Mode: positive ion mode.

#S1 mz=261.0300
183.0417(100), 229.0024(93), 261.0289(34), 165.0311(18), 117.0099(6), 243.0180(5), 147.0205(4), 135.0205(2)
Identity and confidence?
Likely metal adduct ion. (p = 0.72). Eluted at 151 s.

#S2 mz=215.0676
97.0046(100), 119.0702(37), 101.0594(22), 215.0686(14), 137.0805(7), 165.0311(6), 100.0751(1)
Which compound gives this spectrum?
Tentative composition C6H16O6P+. Class: Organic phosphonic acids and derivatives. (p = 0.68). Eluted at 153 s.
Fragment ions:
97.0046: CH6O3P+
101.0594: C5H9O2+
119.0702: C5H11O3+ loss of CH5O3P
165.0311: C5H10O4P+ loss of CH6O2
215.0686: precursor

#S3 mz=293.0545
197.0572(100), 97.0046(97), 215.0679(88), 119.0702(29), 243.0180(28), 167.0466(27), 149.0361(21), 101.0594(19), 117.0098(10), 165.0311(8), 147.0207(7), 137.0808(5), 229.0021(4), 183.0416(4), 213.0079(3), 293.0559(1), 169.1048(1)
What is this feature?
Likely inorganic or metal-containing ion. This scan alone may not settle the call. (p = 0.78). Eluted at 150 s.

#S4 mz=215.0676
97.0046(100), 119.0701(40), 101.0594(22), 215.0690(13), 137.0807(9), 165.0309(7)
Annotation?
Tentative composition C6H16O6P+. Class: Organic phosphonic acids and derivatives. (p = 0.68). Eluted at 142 s.
Fragment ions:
97.0046: CH6O3P+
101.0594: C5H9O2+
119.0701: C5H11O3+ loss of CH5O3P
165.0309: C5H10O4P+ loss of CH6O2
215.0690: precursor

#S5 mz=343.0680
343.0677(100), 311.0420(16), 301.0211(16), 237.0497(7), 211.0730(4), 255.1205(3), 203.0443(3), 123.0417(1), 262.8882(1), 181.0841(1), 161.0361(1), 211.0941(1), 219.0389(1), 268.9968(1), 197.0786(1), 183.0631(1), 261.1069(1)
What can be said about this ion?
Neutral losses: CH4O to 311.0420, C3H6 to 301.0211. Eluted at 162 s.

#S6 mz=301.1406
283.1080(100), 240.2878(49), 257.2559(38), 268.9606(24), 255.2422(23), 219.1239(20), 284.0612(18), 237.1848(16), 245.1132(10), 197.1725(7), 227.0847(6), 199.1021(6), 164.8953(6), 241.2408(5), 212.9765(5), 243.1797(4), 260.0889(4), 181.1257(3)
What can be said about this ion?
Tentative composition C16H22NaO4+. This scan alone may not settle the call. Much of the strong signal is not assigned to this ion. Eluted at 156 s.

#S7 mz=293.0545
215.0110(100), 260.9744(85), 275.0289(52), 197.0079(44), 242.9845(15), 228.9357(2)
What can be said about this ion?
Likely inorganic or metal-containing ion. This scan alone may not settle the call. (p = 0.78). Eluted at 150 s.

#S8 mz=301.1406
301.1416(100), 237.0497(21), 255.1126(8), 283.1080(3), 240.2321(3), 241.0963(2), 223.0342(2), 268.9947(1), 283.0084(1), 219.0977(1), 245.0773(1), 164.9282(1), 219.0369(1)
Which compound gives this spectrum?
Composition C16H22NaO4+; not identified further. Another ion of the same compound would help confirm this. Eluted at 155 s.

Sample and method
Acquired on: LTQ Velos ETD
Method: LC-MS/MS lipidomics positive mode
Run type: pooled QC
Project: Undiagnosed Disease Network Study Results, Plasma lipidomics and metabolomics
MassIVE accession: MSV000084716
